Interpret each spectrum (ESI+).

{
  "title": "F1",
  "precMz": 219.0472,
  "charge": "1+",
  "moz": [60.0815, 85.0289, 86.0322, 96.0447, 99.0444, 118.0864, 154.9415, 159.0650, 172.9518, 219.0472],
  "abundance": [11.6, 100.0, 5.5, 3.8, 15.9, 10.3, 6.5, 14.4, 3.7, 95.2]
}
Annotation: No annotation. It comes off at 4.4 min.

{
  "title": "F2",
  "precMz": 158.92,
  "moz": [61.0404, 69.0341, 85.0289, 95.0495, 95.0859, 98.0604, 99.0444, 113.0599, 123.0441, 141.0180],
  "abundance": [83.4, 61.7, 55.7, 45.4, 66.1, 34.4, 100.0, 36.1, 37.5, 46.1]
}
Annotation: No annotation. It comes off at 4.4 min.

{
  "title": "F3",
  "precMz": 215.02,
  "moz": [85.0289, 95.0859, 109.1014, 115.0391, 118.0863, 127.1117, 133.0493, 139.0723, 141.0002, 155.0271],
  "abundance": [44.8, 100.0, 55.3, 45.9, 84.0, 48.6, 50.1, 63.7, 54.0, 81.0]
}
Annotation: Low-mass fragments fit 133.0493 C5H9O4+. It comes off at 4.4 min.

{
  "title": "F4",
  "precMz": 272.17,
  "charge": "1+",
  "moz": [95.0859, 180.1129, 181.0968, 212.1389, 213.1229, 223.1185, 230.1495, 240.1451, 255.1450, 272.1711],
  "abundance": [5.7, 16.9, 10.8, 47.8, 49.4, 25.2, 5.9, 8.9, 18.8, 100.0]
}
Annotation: Low-mass fragments fit 95.0859 C7H11+. It comes off at 4.4 min.

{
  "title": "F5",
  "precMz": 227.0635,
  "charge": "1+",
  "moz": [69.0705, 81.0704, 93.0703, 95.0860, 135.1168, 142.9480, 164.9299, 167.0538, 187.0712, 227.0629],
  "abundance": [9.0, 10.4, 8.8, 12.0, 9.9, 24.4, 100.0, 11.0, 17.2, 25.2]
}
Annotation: No confident match or formula. It comes off at 4.4 min.

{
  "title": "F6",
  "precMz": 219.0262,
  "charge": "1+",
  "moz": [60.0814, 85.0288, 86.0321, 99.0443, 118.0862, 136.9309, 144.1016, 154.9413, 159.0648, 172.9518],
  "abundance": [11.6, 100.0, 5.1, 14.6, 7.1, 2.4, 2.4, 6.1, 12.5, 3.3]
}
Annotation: Low-mass fragments fit 99.0443 C5H7O2+, 85.0288 C4H5O2+. It comes off at 4.4 min.

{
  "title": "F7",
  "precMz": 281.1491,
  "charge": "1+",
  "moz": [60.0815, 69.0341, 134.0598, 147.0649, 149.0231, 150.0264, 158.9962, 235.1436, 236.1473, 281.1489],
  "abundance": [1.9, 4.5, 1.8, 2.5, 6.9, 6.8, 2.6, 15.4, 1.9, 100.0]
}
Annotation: Low-mass fragments fit 147.0649 C6H11O4+. It comes off at 4.4 min.

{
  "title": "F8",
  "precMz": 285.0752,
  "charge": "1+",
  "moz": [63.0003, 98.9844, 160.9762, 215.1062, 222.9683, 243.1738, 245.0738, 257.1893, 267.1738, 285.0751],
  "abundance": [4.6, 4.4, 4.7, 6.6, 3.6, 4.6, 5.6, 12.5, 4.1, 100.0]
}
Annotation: No confident match or formula. It comes off at 4.4 min.

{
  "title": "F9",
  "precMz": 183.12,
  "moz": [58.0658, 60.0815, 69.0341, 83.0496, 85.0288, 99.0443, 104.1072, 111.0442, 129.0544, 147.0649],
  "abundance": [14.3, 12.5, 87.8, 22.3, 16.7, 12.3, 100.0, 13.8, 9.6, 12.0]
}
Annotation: Low-mass fragments fit 104.1072 C5H14NO+. It comes off at 4.5 min.

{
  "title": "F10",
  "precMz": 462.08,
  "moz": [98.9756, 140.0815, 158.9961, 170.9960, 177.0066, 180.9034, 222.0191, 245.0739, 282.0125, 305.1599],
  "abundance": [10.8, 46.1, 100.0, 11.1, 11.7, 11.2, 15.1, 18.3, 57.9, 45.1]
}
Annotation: Low-mass fragments fit 140.0815 C6H10N3O+. It comes off at 4.5 min.

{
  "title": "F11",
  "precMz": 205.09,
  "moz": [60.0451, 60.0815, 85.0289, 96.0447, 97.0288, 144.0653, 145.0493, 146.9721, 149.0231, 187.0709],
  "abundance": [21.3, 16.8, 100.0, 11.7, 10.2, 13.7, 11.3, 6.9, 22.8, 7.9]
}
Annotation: Not annotated. It comes off at 4.5 min.

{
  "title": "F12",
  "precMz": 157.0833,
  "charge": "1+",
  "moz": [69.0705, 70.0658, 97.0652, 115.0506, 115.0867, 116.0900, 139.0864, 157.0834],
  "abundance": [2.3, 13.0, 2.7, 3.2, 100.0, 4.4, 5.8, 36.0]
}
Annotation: Low-mass fragments fit 115.0867 C5H11N2O+. It comes off at 4.5 min.

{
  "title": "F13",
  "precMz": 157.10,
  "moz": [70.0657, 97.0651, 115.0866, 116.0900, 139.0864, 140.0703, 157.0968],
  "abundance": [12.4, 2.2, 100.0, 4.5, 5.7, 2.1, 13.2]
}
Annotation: No annotation. It comes off at 4.5 min.

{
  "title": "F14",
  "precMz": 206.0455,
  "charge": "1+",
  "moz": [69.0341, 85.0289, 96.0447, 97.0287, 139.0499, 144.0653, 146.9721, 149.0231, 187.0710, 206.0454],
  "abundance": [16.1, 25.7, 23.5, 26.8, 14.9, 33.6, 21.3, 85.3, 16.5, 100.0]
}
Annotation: Low-mass fragments fit 144.0653 C6H10NO3+, 97.0287 C5H5O2+, 96.0447 C5H6NO+. It comes off at 4.6 min.

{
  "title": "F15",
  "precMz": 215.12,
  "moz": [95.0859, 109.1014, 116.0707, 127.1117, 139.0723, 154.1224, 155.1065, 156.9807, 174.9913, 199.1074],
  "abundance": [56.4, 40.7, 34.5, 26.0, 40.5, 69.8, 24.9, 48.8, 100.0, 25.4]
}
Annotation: Low-mass fragments fit 154.1224 C9H16NO+, 127.1117 C8H15O+, 109.1014 C8H13+, 95.0859 C7H11+. It comes off at 4.7 min.

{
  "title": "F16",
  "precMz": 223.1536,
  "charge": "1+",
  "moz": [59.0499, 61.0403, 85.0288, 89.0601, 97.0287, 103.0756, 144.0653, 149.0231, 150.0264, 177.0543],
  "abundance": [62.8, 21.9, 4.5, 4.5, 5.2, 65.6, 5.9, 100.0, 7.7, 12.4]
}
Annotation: Low-mass fragments fit 103.0756 C5H11O2+. It comes off at 4.8 min.

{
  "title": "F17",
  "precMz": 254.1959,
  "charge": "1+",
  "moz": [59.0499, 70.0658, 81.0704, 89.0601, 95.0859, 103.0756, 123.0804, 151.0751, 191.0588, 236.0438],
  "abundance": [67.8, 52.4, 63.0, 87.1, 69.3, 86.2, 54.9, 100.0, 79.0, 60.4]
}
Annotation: Low-mass fragments fit 95.0859 C7H11+. It comes off at 4.8 min.

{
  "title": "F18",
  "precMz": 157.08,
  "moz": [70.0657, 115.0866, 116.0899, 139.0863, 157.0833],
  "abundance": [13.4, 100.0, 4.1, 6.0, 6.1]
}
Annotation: No annotation. It comes off at 4.9 min.

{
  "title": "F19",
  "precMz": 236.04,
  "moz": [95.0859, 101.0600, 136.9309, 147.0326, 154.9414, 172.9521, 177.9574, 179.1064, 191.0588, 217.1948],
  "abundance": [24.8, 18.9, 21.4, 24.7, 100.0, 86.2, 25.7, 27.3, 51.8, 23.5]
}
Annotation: No annotation. It comes off at 4.9 min.

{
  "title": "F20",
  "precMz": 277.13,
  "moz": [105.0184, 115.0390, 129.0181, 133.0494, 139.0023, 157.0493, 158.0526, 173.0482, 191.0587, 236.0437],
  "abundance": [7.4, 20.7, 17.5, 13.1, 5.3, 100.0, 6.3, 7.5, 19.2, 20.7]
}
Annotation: Low-mass fragments fit 133.0494 C5H9O4+, 129.0181 C5H5O4+, 115.0390 C5H7O3+, 105.0184 C3H5O4+. It comes off at 5.0 min.

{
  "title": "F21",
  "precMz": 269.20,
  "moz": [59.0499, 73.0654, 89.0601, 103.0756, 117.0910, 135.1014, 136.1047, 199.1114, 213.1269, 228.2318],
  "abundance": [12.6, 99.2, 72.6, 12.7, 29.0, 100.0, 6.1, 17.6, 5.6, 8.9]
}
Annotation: Possibly a dimer of the ion at 135.1014. It comes off at 5.0 min.

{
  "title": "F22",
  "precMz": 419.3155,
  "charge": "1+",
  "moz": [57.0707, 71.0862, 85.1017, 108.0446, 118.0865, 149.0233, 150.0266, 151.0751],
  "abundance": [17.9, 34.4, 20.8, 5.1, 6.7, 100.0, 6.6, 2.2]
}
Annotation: Low-mass fragments fit 118.0865 C5H12NO2+, 108.0446 C6H6NO+. It comes off at 5.0 min.

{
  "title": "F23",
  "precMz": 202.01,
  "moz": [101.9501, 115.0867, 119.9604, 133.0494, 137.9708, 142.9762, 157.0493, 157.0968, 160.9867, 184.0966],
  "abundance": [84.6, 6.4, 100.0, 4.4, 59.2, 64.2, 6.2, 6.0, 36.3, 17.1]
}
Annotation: Unassigned. It comes off at 5.1 min.

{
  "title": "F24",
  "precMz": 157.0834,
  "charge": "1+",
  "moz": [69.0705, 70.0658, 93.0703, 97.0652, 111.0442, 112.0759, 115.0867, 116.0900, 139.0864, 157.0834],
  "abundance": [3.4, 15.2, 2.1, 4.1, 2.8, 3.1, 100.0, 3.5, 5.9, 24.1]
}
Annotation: Low-mass fragments fit 115.0867 C5H11N2O+. It comes off at 5.2 min.

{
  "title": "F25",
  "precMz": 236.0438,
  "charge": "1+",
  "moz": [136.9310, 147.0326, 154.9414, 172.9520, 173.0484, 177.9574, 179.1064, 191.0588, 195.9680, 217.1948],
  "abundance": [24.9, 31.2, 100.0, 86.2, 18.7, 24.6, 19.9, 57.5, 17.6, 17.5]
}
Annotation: Unknown. It comes off at 5.3 min.

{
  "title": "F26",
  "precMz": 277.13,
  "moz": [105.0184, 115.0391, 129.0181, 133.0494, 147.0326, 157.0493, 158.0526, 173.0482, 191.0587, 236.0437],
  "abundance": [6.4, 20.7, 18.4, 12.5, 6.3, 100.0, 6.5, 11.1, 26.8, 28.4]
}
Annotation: Low-mass fragments fit 133.0494 C5H9O4+, 129.0181 C5H5O4+, 115.0391 C5H7O3+, 105.0184 C3H5O4+. It comes off at 5.3 min.

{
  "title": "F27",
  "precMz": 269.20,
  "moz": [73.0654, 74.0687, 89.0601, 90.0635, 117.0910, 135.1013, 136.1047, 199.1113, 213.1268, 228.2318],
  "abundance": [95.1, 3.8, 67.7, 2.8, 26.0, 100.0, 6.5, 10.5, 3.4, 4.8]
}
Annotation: Possibly a dimer of the ion at 135.1013. It comes off at 5.4 min.

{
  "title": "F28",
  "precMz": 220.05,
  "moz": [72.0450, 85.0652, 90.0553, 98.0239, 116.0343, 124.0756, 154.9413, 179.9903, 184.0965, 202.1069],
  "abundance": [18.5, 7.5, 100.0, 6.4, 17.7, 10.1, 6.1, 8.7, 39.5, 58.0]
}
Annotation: Low-mass fragments fit 116.0343 C4H6NO3+, 98.0239 C4H4NO2+, 90.0553 C3H8NO2+, 85.0652 C5H9O+. It comes off at 5.4 min.

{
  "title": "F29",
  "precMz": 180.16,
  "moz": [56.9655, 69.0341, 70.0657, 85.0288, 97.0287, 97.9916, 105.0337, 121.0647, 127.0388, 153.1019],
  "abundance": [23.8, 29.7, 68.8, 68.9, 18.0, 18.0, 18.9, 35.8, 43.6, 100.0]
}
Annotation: Unknown. It comes off at 5.4 min.

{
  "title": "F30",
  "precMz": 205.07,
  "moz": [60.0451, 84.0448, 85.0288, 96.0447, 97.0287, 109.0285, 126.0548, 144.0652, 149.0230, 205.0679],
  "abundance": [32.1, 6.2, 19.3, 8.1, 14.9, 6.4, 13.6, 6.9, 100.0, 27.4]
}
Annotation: Low-mass fragments fit 144.0652 C6H10NO3+, 126.0548 C6H8NO2+, 97.0287 C5H5O2+, 96.0447 C5H6NO+, 85.0288 C4H5O2+, 84.0448 C4H6NO+. It comes off at 5.5 min.

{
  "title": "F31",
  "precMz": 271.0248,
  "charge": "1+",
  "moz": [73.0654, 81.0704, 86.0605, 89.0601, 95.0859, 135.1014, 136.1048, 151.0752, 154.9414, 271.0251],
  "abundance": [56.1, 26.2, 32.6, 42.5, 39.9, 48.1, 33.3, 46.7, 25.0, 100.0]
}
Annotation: Unknown. It comes off at 5.5 min.

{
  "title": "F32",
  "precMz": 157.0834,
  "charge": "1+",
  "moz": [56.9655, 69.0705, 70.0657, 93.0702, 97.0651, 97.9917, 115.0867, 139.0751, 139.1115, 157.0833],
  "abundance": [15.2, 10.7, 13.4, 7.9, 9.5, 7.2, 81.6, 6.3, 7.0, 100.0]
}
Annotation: Low-mass fragments fit 115.0867 C5H11N2O+. It comes off at 5.6 min.

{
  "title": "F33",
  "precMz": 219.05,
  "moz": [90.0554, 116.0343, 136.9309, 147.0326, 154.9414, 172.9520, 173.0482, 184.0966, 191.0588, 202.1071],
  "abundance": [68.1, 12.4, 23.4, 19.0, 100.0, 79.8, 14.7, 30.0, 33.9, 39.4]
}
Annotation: Low-mass fragments fit 116.0343 C4H6NO3+. It comes off at 5.6 min.

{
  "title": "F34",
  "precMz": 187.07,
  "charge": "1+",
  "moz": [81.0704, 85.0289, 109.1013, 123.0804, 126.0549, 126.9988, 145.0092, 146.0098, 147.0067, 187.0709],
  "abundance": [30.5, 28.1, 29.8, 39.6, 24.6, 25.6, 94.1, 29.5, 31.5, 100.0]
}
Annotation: Low-mass fragments fit 126.0549 C6H8NO2+. It comes off at 5.6 min.

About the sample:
Organism or sample type: Aspergillus wentii
MS platform: Q Exactive
Dataset: FAC-MS A terreus
